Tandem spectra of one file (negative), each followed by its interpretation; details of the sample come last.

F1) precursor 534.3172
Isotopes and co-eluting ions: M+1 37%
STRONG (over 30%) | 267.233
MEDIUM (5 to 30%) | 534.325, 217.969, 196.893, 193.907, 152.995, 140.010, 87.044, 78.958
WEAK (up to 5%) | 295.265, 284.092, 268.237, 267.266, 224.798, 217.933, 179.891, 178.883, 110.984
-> C26H49NO8P-; most likely C26H50NO8P as [M-H]-. No structure assigned. Likely class: Glycerophospholipids. (p = 0.98). RT 10.0 min. CE 40.
Peak formulas, by exact mass: 78.958 O3P-; 87.044 C4H7O2-; 140.010 C2H7NO4P-; 152.995 C3H6O5P-; 267.233 C17H31O2-; 295.265 C19H35O2-

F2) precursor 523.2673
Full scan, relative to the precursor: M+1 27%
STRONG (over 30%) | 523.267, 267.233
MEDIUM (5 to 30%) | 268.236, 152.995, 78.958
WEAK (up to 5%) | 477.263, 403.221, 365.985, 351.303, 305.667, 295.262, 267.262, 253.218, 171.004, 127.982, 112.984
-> Best ion formula, uncertain: C24H44O10P-. RT 9.8 min. CE 40.
Peak formulas, by exact mass: 78.958 O3P-; 152.995 C3H6O5P-; 267.233 C17H31O2-; 523.267 C24H44O10P- (precursor)

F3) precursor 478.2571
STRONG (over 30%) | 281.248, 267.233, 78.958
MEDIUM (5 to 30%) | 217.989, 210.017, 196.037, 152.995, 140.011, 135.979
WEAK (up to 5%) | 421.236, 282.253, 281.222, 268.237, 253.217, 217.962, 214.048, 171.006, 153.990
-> Best ion formula, uncertain: C22H41NO8P-. Likely class: Glycerophospholipids. (p = 0.64) The spectrum may be mixed. RT 9.8 min. CE 40.
Peak formulas, by exact mass: 78.958 O3P-; 135.979 C2H3NO4P-; 140.011 C2H7NO4P-; 152.995 C3H6O5P-; 196.037 C5H11NO5P-; 210.017 C5H9NO6P-; 253.217 C16H29O2-; 267.233 C17H31O2-; 281.248 C18H33O2-

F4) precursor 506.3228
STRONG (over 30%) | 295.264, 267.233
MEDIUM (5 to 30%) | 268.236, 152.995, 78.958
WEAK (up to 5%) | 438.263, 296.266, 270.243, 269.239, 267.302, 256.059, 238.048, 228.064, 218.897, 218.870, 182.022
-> Best ion formula, uncertain: C25H49NO7P-. (p = 0.58) The spectrum may be mixed. RT 9.9 min. CE 40.
Peak formulas, by exact mass: 78.958 O3P-; 152.995 C3H6O5P-; 238.048 C7H13NO6P-; 267.233 C17H31O2-; 295.264 C19H35O2-

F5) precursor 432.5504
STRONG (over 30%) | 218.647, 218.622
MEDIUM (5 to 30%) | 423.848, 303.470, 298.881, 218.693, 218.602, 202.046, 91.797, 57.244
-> Reads as inorganic or metal-containing ion. A better scan would help confirm this. (p = 0.77). RT 10.0 min. CE 40.

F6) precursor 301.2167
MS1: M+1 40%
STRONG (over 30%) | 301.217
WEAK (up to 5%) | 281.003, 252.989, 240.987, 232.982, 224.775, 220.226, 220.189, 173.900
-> Best ion formula, uncertain: C20H29O2-. RT 9.8 min. CE 40.

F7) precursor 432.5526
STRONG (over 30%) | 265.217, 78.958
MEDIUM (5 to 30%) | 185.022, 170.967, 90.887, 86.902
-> Reads as inorganic or metal-containing ion. A better scan would help confirm this. (p = 0.73). RT 9.8 min. CE 40.

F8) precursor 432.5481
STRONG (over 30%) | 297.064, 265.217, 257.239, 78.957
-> Reads as inorganic or metal-containing ion. A better scan would help confirm this. (p = 0.76). RT 9.9 min. CE 40.

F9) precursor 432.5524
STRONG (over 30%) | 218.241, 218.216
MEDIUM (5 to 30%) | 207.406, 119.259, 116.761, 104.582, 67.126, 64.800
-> Reads as inorganic or metal-containing ion. A better scan would help confirm this. (p = 0.72). RT 10.0 min. CE 40.

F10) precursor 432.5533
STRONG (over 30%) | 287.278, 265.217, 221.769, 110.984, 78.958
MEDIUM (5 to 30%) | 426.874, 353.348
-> Reads as inorganic or metal-containing ion. A better scan would help confirm this. (p = 0.76). RT 10.1 min. CE 40.

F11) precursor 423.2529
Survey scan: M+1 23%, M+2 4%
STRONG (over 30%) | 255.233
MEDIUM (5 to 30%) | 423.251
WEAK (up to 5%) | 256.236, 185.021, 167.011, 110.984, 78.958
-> Tentatively CCCCCCCCCCCCCCCC(=O)OCC(O)COP(=O)(O)OC or a related isomer (C20H41O7P, [M-H]-). Likely class: Glycerophospholipids. (p = 0.56). RT 10.0 min. CE 40.
Candidates for C20H41O7P [M-H]-, with the chance of each: 56% CCCCCCCCCCCCCCCC(=O)OCC(O)COP(=O)(O)OC; 4% CCCCCCCCCCCCCCCC(=O)OC(CO)COP(=O)(O)OC (in silico); 4% (2-methoxy-3-phosphonooxypropyl) hexadecanoate, CCCCCCCCCCCCCCCC(=O)OCC(COP(=O)(O)O)OC; 36% not listed
Peak formulas, by exact mass: 255.233 C16H31O2-; 423.251 C20H40O7P- (precursor)

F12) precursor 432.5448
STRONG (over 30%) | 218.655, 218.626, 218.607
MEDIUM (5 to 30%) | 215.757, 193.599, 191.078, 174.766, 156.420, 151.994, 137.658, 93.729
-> Reads as inorganic or metal-containing ion. A better scan would help confirm this. (p = 0.70). RT 10.2 min. CE 40.

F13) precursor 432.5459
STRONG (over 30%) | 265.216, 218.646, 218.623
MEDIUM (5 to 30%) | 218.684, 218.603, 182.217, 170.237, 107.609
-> Reads as inorganic or metal-containing ion. A better scan would help confirm this. (p = 0.74). RT 9.8 min. CE 40.

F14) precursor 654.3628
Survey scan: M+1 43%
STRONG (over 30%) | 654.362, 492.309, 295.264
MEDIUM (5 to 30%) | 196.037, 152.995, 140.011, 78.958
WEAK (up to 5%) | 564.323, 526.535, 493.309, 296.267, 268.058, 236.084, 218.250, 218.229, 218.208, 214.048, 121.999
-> Mass differences fit C6H10O5 to 492.309. Tentative formulas, best first: C30H57NO12P- (82% of fragment height). The first would be C30H58NO12P as [M-H]-. Under C30H57NO12P-: assigned ions: 492.309 C24H47NO7P-, 295.264 C19H35O2-, 196.037 C5H11NO5P-, 152.995 C3H6O5P-, 140.011 C2H7NO4P-, 78.958 O3P-. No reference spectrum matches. RT 9.9 min. CE 40.

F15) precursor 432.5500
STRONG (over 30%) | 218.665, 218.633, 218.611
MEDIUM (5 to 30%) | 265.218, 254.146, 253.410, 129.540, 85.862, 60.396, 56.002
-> Reads as inorganic or metal-containing ion. A better scan would help confirm this. (p = 0.76). RT 9.9 min. CE 40.

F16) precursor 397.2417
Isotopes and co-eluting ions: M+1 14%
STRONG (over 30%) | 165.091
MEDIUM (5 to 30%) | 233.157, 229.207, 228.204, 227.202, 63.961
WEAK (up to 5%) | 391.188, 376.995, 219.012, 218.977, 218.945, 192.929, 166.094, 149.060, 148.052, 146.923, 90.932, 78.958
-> C22H37O4S-; most likely C22H38O4S as [M-H]-. No structure assigned. (p = 0.75). RT 9.9 min. CE 40.
Peak formulas, by exact mass: 165.091 C10H13O2-; 227.202 C14H27O2-; 233.157 C12H25O2S-

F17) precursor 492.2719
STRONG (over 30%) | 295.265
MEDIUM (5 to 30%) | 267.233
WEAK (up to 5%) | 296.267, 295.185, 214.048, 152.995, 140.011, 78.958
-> Best ion formula, uncertain: C23H43NO8P-. (p = 0.64) The spectrum may be mixed. RT 9.8 min. CE 40.
Candidates for C23H44NO8P [M-H]-, with the chance of each: 7% CCCCCCC=CCCCCCCCC(=O)NCCOP(=O)(O)OCC(O)COC(C)=O; 3% CCCCC=CCCCCCCCC(=O)NCCOP(=O)(O)OCC(O)COC(=O)CCC; 3% CCCCCCCCC=CCCCCCCCC(=O)OCCOP(=O)(O)OCC(N)C(=O)O; 87% not listed
Peak formulas, by exact mass: 78.958 O3P-; 267.233 C17H31O2-; 295.265 C19H35O2-

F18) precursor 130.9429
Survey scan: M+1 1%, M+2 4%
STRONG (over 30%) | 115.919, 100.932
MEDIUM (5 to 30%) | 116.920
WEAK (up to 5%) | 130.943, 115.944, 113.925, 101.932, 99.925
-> Reads as inorganic or metal-containing ion. (p = 0.80). RT 9.8 min. CE 40.

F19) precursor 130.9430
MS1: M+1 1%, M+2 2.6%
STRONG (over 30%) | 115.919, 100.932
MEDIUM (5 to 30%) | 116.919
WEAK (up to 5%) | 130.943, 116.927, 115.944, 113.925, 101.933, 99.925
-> Reads as inorganic or metal-containing ion. (p = 0.80). RT 10.2 min. CE 40.

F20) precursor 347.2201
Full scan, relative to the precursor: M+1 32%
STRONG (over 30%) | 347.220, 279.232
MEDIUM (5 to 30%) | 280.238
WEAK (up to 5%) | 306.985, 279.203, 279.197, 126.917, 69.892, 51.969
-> Best ion formula, uncertain: C19H32NaO4-. This ion alone may not settle the call. (p = 0.65). RT 10.0 min. CE 40.
Peak formulas, by exact mass: 279.232 C18H31O2- (CHNaO2 lost); 347.220 C19H32NaO4- (precursor)

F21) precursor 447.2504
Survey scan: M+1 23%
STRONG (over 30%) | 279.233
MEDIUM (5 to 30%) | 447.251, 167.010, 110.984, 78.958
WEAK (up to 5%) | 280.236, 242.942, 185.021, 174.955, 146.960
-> Tentatively CCCCCC=CCC=CCCCCCCCC(=O)OCC(O)COP(=O)(O)OC or a related isomer (C22H41O7P, [M-H]-). Likely class: Glycerophospholipids. (p = 0.55). RT 9.8 min. CE 40.
Candidates for C22H41O7P [M-H]-, with the chance of each: 55% CCCCCC=CCC=CCCCCCCCC(=O)OCC(O)COP(=O)(O)OC; 6% CCCCCC=CCC=CCCCCCCCC(=O)OC(CO)COP(=O)(O)OC (in silico); 39% not listed
Peak formulas, by exact mass: 78.958 O3P-; 110.984 CH4O4P-; 167.010 C4H8O5P-; 279.233 C18H31O2-; 447.251 C22H40O7P- (precursor)

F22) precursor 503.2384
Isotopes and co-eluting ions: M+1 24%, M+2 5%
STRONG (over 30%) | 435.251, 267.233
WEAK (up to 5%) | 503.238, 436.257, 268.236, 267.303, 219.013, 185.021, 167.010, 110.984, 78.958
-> Likely the lipid LPA 18:1 (C21H41O7P, [M-H+HCOONa]-). This ion alone may not settle the call. (p = 0.88). RT 9.9 min. CE 40.
Peak formulas, by exact mass: 267.233 C17H31O2-; 435.251 C21H40O7P- (CHNaO2 lost); 503.238 C22H41NaO9P- (precursor)

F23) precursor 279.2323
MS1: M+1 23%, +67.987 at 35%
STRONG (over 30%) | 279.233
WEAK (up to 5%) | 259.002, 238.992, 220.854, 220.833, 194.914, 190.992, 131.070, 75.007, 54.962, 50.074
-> Best ion formula, uncertain: C18H31O2-. RT 10.0 min. CE 40.

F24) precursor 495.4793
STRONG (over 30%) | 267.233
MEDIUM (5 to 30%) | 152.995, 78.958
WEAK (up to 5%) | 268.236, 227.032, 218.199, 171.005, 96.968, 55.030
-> Tentative formulas, best first: C32H63O3- (34% of fragment height). The first would be C32H64O3 as [M-H]-. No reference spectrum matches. The spectrum may be mixed. RT 9.8 min. CE 40.

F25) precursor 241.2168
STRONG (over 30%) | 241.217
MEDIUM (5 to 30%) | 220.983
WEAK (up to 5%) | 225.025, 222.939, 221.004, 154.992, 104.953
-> Best ion formula, uncertain: C15H29O2-. A better scan would help confirm this. RT 9.8 min. CE 40.

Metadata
Sample origin: Edwardsiella tarda
Mass spectrometer: Agilent 6470A
Time: 5 h
Treatment: control (no arginine)
Material: Bacterial cells
Strain: ATCC 15947
Medium: M9 minimal medium
Sample metadata: sample source: Wild-type
Data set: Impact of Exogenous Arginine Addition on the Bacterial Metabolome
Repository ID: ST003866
